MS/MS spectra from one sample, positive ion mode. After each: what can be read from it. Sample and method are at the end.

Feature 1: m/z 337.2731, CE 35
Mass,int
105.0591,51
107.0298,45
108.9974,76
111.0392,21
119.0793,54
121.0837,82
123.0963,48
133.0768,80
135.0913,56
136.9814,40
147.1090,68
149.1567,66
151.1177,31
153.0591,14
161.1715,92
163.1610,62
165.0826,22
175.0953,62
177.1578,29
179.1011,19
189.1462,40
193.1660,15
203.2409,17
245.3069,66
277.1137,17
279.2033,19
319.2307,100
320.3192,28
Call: Tentative composition C21H37O3+. This scan alone may not settle the call. Much of the strong signal is not assigned to this ion. tR 5055 s.

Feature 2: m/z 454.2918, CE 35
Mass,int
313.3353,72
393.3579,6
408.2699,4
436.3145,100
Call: Tentative composition C21H45NO7P+. This scan alone may not settle the call. Much of the strong signal is not assigned to this ion. tR 5057 s.

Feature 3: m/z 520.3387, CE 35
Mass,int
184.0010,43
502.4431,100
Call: Tentative composition C26H51NO7P+. This scan alone may not settle the call. Much of the strong signal is not assigned to this ion. The spectrum may be mixed. tR 5057 s.

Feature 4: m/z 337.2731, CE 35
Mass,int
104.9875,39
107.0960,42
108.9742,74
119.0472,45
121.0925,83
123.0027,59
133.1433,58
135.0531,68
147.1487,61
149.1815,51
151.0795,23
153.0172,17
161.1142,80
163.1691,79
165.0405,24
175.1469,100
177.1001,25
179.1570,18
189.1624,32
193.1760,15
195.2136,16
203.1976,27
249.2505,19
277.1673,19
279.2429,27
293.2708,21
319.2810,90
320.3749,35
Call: Tentative composition C21H37O3+. This scan alone may not settle the call. Much of the strong signal is not assigned to this ion. tR 5058 s.

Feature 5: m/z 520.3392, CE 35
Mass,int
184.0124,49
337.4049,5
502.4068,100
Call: Tentative composition C26H51NO7P+. This scan alone may not settle the call. Much of the strong signal is not assigned to this ion. The spectrum may be mixed. tR 5059 s.

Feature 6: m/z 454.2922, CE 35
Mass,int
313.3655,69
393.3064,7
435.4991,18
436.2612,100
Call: Tentative composition C21H45NO7P+. This scan alone may not settle the call. tR 5060 s.

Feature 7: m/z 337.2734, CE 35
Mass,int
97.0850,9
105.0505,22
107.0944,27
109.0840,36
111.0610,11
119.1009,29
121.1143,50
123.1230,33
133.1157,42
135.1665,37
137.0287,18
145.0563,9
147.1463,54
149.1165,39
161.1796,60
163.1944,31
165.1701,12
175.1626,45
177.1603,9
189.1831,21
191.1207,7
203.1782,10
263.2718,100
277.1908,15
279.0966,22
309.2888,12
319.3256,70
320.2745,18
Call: Tentative composition C21H37O3+. This scan alone may not settle the call. Much of the strong signal is not assigned to this ion. tR 5060 s.

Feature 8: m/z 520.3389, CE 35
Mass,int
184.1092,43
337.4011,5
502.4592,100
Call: Tentative composition C26H51NO7P+. This scan alone may not settle the call. Much of the strong signal is not assigned to this ion. The spectrum may be mixed. tR 5061 s.

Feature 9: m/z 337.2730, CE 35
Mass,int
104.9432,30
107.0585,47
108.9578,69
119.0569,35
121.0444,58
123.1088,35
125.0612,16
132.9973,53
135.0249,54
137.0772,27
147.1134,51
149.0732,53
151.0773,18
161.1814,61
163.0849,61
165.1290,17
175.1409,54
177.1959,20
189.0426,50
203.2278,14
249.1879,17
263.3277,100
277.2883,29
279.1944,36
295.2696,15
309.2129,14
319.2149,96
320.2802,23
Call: Tentative composition C21H37O3+. This scan alone may not settle the call. Much of the strong signal is not assigned to this ion. tR 5062 s.

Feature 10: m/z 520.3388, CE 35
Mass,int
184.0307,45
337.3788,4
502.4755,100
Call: Tentative composition C26H51NO7P+. Much of the strong signal is not assigned to this ion. The spectrum may be mixed. tR 5063 s.

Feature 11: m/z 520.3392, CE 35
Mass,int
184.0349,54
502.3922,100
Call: Tentative composition C26H51NO7P+. This scan alone may not settle the call. Much of the strong signal is not assigned to this ion. The spectrum may be mixed. tR 5065 s.

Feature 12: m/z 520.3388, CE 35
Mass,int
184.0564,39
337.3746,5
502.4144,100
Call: Tentative composition C26H51NO7P+. This scan alone may not settle the call. Much of the strong signal is not assigned to this ion. The spectrum may be mixed. tR 5067 s.

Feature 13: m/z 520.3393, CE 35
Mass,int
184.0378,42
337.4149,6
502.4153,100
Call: Tentative composition C26H51NO7P+. Much of the strong signal is not assigned to this ion. The spectrum may be mixed. tR 5070 s.

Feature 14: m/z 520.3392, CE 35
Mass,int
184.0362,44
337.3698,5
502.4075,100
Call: Tentative composition C26H51NO7P+. Much of the strong signal is not assigned to this ion. The spectrum may be mixed. tR 5071 s.

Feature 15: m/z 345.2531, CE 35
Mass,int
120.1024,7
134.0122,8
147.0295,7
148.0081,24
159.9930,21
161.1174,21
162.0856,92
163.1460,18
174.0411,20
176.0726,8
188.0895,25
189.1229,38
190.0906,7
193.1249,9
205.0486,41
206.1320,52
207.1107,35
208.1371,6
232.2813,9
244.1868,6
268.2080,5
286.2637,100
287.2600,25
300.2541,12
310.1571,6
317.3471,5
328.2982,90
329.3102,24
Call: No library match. No confident formula. By mass alone: 120.1024 C5H14NO2+. tR 5071 s.

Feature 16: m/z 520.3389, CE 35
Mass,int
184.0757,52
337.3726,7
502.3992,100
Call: Tentative composition C26H51NO7P+. Much of the strong signal is not assigned to this ion. The spectrum may be mixed. tR 5073 s.

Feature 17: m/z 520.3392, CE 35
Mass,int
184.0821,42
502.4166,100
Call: Tentative composition C26H51NO7P+. This scan alone may not settle the call. Much of the strong signal is not assigned to this ion. The spectrum may be mixed. tR 5075 s.

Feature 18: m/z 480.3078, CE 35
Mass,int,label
339.3260,100,C22H43O2+
462.3331,6,
Call: Tentative composition C23H47NO7P+. This scan alone may not settle the call. tR 5080 s.

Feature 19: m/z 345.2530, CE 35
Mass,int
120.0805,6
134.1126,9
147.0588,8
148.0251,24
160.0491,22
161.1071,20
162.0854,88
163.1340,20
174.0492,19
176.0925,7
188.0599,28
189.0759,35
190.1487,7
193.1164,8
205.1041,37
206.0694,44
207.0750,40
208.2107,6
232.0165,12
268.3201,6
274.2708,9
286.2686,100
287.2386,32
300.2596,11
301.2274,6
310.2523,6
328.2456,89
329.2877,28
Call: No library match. No confident formula. By mass alone: 161.1071 C10H13N2+, 120.0805 C8H10N+. tR 5083 s.

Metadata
Listed for the study as a whole: Petroselinum crispum, blank sample
MS platform: LTQ-FT (Thermo Fisher Scientific)
This injection: organism: Petroselinum crispum; cultivar: Paramount; treatment: cultivation shelf grown; tissue: root
Dataset: LC-MS analysis of parsley
Repository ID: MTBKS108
